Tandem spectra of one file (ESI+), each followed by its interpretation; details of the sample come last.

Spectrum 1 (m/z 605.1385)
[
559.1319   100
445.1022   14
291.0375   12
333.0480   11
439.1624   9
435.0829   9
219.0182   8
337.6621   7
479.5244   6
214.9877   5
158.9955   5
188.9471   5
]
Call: Tentative composition C26H28NaO15+. What was isolated is the M+2 isotope of that ion. Eluted at 3.8 min.

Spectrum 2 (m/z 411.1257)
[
411.1270   100 C17H24NaO10+ precursor
379.0992   11 C16H20NaO9+
203.0521   2 C6H12NaO6+
231.1354   2 C13H20NaO2+
249.0742   1 C11H14NaO5+
353.1571   1
217.0475   1 C10H10NaO4+
]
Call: Tentative composition C17H24NaO10+. Eluted at 4.0 min.

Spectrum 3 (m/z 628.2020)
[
163.0387   100 C9H7O3+
70.0657   40 C4H8N+
628.2018   40 C31H34NO13+ precursor
466.1694   32 C22H28NO10+
304.1393   9 C13H22NO7+
274.1071   7 C15H16NO4+
319.0814   6 C16H15O7+
337.0930   6 C16H17O8+
]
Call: Likely formula C31H33NO13 ([M+H]+, ion C31H34NO13+). Eluted at 4.3 min.

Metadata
Sample origin: Gardenia jasminoides
Acquired on: Orbitrap Fusion
Sample: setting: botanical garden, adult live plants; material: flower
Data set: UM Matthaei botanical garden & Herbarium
